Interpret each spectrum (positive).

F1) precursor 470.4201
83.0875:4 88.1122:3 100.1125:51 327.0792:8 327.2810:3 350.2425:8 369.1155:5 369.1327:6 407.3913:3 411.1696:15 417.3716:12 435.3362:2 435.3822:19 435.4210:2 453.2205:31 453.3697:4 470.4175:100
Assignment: Small ions: 100.1125 C6H14N+, 88.1122 C5H14N+. Observed at 199 s.

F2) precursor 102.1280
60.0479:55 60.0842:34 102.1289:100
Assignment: Tentative composition C6H16N+. Observed at 200 s.

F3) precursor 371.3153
57.0736:4 59.0627:4 71.0875:6 83.0507:5 88.1132:16 101.0604:15[C5H9O2+] 111.0452:26[C6H7O2+] 129.0544:76[C6H9O3+] 147.0636:23 241.1794:21[C14H25O3+] 259.1912:27[C14H27O4+] 371.3146:100[precursor]
Assignment: The ion is C22H43O4+. Class: Fatty Acyls. A better scan would help confirm this. (p = 0.97). Observed at 201 s.

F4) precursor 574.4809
277.2119:11 277.2282:6 279.2300:17 331.2680:4 413.2695:5 413.3519:5 445.3225:5 473.3635:6[C30H49O4+] 487.3731:11 521.4280:14 539.4446:25[C36H59O3+ (loss of H2O + NH3)] 555.6877:5 557.4581:100[C36H61O4+ (loss of NH3)]
Assignment: The ion is C36H64NO4+. A better scan would help confirm this. (p = 0.97). Observed at 202 s.

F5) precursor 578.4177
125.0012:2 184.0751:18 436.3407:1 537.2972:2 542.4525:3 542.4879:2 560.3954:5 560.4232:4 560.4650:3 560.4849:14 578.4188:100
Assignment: Tentative composition C30H61NO7P+. A better scan would help confirm this. Observed at 202 s.

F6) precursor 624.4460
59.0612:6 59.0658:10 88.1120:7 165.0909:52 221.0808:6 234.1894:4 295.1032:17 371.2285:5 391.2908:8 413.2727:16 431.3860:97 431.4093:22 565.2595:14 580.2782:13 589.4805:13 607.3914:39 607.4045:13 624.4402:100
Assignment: Tentative composition C35H62NO8+. Observed at 202 s.

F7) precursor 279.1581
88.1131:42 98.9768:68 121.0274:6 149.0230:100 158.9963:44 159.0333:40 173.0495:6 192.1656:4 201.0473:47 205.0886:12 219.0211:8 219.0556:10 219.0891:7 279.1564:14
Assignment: Tentative composition C16H23O4+. Possibly formed in the source. Observed at 203 s.

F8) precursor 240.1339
84.0813:5[C5H10N+] 85.0418:25 88.1105:5 110.0192:5 127.0863:81[C6H11N2O+] 137.0294:3 149.0254:8 153.1019:5[C8H13N2O+ (loss of C3H5NO2)] 155.1161:4 156.0421:8 156.0827:6 164.0763:4 177.0635:4 180.9809:4 195.1189:4 198.0873:13[C8H12N3O3+ (loss of C3H6)] 240.1361:100[precursor]
Assignment: C11H18N3O3+; most likely C11H17N3O3 as [M+H]+. No structure assigned. A better scan would help confirm this. (p = 0.74). Observed at 206 s.

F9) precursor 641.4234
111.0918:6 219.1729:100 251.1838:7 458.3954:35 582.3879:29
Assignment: Small ions: 111.0918 C6H11N2+. Formula candidates: C31H57N6O8+ 0.28. Observed at 206 s.

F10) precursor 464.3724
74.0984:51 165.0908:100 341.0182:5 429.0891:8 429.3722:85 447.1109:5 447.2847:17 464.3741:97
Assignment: Tentative composition C28H50NO4+. A better scan would help confirm this. Observed at 214 s.

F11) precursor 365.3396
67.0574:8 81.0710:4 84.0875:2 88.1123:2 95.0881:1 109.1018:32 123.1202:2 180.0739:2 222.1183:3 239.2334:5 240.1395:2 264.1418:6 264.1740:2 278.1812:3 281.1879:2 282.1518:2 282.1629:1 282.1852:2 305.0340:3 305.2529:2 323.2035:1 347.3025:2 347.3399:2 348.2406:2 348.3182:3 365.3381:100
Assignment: Small ions: 109.1018 C8H13+, 88.1123 C5H14N+. Observed at 216 s.

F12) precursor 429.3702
88.1124:10 102.1284:6 103.1295:4 165.0916:100[C10H13O2+] 205.1221:8[C13H17O2+] 383.3345:5 394.3834:5 412.3812:4 429.3730:60[precursor]
Assignment: Tentative composition C29H49O2+. A better scan would help confirm this. (p = 0.84). Observed at 217 s.

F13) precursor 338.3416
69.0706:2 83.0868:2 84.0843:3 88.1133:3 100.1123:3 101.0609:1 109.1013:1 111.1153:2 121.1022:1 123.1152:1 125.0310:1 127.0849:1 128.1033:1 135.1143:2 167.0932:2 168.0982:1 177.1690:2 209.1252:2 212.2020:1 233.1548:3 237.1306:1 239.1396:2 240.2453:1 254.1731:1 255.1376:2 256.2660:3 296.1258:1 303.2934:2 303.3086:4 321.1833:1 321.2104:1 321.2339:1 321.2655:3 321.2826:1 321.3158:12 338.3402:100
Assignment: The ion is C22H44NO+. Observed at 223 s.

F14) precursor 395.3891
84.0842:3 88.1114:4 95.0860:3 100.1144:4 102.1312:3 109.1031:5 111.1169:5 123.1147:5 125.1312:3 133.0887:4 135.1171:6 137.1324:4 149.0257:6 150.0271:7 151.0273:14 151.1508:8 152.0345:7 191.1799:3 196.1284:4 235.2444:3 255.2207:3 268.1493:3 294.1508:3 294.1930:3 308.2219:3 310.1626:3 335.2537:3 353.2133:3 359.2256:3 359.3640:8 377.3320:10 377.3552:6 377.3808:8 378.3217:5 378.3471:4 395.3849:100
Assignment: Losses from the precursor: H2O to 377.3808. Small ions: 137.1324 C10H17+, 135.1171 C10H15+, 111.1169 C8H15+, 95.0860 C7H11+, 88.1114 C5H14N+. Observed at 224 s.

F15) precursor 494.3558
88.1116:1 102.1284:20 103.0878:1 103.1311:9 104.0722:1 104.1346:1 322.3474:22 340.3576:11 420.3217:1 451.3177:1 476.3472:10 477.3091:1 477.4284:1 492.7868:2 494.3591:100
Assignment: Losses from the precursor: H2O to 476.3472. Small ions: 102.1284 C6H16N+. Formula candidates: C27H48N3O5+ 0.21. Observed at 228 s.

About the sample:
Organism or sample type: Homo sapiens
Method: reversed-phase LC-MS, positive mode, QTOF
Clinical group: healthy control
Material: plasma
Treatment: rest
Title: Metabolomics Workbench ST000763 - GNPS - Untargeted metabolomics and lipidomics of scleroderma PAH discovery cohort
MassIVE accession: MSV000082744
